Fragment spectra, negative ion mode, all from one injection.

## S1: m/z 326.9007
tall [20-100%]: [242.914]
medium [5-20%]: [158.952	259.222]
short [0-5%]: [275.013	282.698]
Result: Likely inorganic or metal-containing ion. Eluted at 632 s. Energy setting: 35.

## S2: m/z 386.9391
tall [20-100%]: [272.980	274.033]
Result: Likely inorganic or metal-containing ion. A better scan would help confirm this. Eluted at 597 s. Energy setting: 35.

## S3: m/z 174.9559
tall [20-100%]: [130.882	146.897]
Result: Likely inorganic or metal-containing ion. A better scan would help confirm this. Eluted at 618 s. Energy setting: 35.

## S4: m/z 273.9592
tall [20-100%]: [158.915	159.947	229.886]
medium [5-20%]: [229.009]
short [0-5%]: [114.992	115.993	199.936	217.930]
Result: Likely inorganic or metal-containing ion. Eluted at 604 s. Energy setting: 35.

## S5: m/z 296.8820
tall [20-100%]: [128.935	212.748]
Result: Likely inorganic or metal-containing ion. A better scan would help confirm this. Eluted at 634 s. Energy setting: 35.

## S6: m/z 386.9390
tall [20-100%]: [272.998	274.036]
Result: Likely inorganic or metal-containing ion. A better scan would help confirm this. Eluted at 599 s. Energy setting: 35.

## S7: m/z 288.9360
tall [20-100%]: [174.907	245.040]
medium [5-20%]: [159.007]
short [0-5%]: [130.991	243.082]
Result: Likely inorganic or metal-containing ion. A better scan would help confirm this. Eluted at 623 s. Energy setting: 35.

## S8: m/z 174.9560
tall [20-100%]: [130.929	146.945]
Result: Likely inorganic or metal-containing ion. Eluted at 616 s. Energy setting: 35.

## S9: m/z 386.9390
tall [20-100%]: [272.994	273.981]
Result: Likely inorganic or metal-containing ion. A better scan would help confirm this. Eluted at 601 s. Energy setting: 35.

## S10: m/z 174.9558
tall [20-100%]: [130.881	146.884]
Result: Likely inorganic or metal-containing ion. A better scan would help confirm this. The spectrum may be mixed. Eluted at 620 s. Energy setting: 35.

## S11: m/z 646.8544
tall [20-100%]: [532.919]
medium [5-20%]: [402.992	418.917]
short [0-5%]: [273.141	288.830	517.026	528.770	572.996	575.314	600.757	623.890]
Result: Likely inorganic or metal-containing ion. Eluted at 603 s. Energy setting: 35.

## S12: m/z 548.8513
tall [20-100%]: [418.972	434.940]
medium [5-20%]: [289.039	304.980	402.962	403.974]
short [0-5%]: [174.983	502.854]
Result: Likely inorganic or metal-containing ion. Eluted at 609 s. Energy setting: 35.

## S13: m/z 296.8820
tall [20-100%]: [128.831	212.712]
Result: Likely inorganic or metal-containing ion. A better scan would help confirm this. Eluted at 637 s. Energy setting: 35.

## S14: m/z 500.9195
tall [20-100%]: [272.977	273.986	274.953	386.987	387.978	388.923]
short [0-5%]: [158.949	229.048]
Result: Likely inorganic or metal-containing ion. Eluted at 597 s. Energy setting: 35.

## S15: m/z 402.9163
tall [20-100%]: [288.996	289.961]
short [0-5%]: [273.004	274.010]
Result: Likely inorganic or metal-containing ion. A better scan would help confirm this. Eluted at 610 s. Energy setting: 35.

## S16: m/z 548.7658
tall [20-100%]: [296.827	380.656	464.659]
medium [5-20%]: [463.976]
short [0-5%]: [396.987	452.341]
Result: Likely inorganic or metal-containing ion. Eluted at 638 s. Energy setting: 35.

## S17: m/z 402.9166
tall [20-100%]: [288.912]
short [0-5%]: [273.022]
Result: Likely inorganic or metal-containing ion. A better scan would help confirm this. Eluted at 594 s. Energy setting: 35.

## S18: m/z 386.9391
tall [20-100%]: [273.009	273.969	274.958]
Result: Likely inorganic or metal-containing ion. A better scan would help confirm this. Eluted at 598 s. Energy setting: 35.

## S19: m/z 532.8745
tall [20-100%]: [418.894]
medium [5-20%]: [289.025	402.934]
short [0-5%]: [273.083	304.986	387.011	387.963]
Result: Likely inorganic or metal-containing ion. A better scan would help confirm this. Eluted at 605 s. Energy setting: 35.

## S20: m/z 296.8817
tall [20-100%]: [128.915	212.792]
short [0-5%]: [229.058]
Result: Likely inorganic or metal-containing ion. A better scan would help confirm this. Eluted at 633 s. Energy setting: 35.

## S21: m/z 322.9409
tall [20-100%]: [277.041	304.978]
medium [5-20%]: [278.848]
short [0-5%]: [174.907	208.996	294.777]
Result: Likely inorganic or metal-containing ion. Eluted at 619 s. Energy setting: 35.

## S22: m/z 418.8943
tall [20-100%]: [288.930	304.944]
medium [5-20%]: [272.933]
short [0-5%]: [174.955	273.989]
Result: Likely inorganic or metal-containing ion. A better scan would help confirm this. Eluted at 594 s. Energy setting: 35.

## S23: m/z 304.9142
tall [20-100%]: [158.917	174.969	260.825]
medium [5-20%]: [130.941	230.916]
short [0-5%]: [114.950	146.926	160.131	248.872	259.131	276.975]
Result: Likely inorganic or metal-containing ion. The spectrum may be mixed. Eluted at 620 s. Energy setting: 35.

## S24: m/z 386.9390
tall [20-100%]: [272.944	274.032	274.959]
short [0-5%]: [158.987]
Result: Likely inorganic or metal-containing ion. Eluted at 599 s. Energy setting: 35.

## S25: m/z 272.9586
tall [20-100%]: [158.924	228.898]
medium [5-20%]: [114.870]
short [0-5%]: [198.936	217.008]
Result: Likely inorganic or metal-containing ion. Eluted at 623 s. Energy setting: 35.

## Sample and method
Listed for the study as a whole: Petroselinum crispum, blank sample
Instrument: LTQ-FT (Thermo Fisher Scientific)
Sample metadata: tissue: shoot; cultivar: Paramount; organism: Petroselinum crispum
Study: LC-MS analysis of parsley
